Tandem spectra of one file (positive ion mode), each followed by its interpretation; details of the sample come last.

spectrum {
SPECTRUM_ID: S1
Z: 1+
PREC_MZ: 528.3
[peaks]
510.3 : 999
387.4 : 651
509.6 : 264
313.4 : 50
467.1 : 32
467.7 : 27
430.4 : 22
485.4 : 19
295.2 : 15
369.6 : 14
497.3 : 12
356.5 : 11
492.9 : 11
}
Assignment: A weak lead: LPE 22:5, C27H46NO7P, [M+H]+. This spectrum alone may not be enough to confirm it. Eluted at 82.3 min. Collision energy 35.

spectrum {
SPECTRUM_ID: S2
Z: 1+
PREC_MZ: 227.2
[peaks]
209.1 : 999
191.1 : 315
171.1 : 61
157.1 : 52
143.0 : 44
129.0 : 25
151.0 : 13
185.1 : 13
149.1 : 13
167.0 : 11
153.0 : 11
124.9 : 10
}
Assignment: Best ion formula, uncertain: C14H27O2+. This spectrum alone may not be enough to confirm it. Eluted at 81.9 min. Collision energy 35.

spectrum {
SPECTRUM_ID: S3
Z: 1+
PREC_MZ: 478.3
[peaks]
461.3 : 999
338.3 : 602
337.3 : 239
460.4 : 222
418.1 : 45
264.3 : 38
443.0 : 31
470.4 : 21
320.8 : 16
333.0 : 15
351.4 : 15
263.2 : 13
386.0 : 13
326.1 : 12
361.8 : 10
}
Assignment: Best ion formula, uncertain: C23H45NO7P+. This spectrum alone may not be enough to confirm it. Eluted at 82.3 min. Collision energy 35.

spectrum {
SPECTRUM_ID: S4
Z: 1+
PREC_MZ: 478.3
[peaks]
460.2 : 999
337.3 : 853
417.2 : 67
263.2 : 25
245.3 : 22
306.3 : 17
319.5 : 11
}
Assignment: Best ion formula, uncertain: C23H45NO7P+. This spectrum alone may not be enough to confirm it. Eluted at 82.2 min. Collision energy 35.

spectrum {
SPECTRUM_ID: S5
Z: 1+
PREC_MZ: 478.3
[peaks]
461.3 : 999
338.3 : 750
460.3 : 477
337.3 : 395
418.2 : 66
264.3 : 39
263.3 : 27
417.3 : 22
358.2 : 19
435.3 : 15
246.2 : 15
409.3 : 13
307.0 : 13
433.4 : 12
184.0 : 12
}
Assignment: Best ion formula, uncertain: C23H45NO7P+. This spectrum alone may not be enough to confirm it. Eluted at 82.3 min. Collision energy 35.

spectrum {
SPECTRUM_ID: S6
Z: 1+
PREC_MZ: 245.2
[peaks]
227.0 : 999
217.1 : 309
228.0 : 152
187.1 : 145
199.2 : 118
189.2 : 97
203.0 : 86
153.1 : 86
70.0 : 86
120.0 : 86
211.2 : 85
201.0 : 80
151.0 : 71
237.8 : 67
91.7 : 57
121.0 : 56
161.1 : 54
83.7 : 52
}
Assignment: Best ion formula, uncertain: C14H29O3+. This spectrum alone may not be enough to confirm it. Eluted at 81.9 min. Collision energy 35.

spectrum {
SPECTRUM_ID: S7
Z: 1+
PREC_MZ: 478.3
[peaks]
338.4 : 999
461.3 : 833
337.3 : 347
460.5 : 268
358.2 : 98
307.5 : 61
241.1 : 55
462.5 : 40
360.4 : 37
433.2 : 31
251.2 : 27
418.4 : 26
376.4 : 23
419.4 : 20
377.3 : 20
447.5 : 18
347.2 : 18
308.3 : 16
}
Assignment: Best ion formula, uncertain: C23H45NO7P+. A better scan would help confirm this. Eluted at 81.9 min. Collision energy 35.

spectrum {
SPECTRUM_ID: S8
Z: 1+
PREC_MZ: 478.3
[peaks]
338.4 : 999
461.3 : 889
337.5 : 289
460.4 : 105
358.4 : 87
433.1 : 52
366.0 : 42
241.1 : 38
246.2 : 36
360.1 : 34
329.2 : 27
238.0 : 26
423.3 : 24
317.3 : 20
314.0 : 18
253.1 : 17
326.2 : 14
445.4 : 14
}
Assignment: Best ion formula, uncertain: C23H45NO7P+. A better scan would help confirm this. Eluted at 81.9 min. Collision energy 35.

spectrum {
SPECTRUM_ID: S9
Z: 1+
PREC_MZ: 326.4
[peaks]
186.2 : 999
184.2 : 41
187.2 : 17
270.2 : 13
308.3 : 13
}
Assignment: Best ion formula, uncertain: C22H48N+. A better scan would help confirm this. Eluted at 82.2 min. Collision energy 35.

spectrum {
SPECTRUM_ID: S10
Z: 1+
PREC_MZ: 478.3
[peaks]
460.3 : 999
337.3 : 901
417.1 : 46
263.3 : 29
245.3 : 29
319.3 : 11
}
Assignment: Best ion formula, uncertain: C23H45NO7P+. This spectrum alone may not be enough to confirm it. Eluted at 82.2 min. Collision energy 35.

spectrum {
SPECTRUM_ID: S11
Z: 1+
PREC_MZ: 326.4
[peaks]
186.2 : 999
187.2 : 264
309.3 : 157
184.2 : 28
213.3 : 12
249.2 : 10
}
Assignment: Best ion formula, uncertain: C22H48N+. A better scan would help confirm this. Eluted at 82.3 min. Collision energy 35.

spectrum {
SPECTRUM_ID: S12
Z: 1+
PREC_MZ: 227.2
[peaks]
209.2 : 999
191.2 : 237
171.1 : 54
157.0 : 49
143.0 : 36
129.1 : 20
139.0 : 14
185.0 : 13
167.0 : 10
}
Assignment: Best ion formula, uncertain: C14H27O2+. This spectrum alone may not be enough to confirm it. Eluted at 82.3 min. Collision energy 35.

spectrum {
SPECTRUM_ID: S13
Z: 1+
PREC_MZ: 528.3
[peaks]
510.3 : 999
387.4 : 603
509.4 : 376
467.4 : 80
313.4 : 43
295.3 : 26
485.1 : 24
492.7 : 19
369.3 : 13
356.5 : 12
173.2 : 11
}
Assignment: Best ion formula, uncertain: C27H47NO7P+. This spectrum alone may not be enough to confirm it. Eluted at 82.3 min. Collision energy 35.

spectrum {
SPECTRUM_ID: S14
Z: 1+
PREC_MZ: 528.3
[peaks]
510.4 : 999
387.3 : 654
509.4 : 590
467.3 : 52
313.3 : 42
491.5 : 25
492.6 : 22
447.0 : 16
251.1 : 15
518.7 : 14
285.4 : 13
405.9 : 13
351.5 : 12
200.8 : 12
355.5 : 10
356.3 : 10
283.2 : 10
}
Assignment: Best ion formula, uncertain: C27H47NO7P+. This spectrum alone may not be enough to confirm it. Eluted at 82.3 min. Collision energy 35.

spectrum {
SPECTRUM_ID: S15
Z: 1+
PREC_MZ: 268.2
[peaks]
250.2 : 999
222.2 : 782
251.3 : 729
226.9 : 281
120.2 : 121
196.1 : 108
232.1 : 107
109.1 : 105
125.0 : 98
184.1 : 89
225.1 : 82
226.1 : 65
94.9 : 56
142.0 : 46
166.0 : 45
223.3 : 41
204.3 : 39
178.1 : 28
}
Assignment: Best ion formula, uncertain: C16H30NO2+. This spectrum alone may not be enough to confirm it. Eluted at 82.0 min. Collision energy 35.

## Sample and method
Listed for the study as a whole: food metagenome, blank sample
MS platform: LTQ-FT (Thermo Fisher Scientific)
Sample: organism: food metagenome; food: Cheese (Parmesan)
Dataset: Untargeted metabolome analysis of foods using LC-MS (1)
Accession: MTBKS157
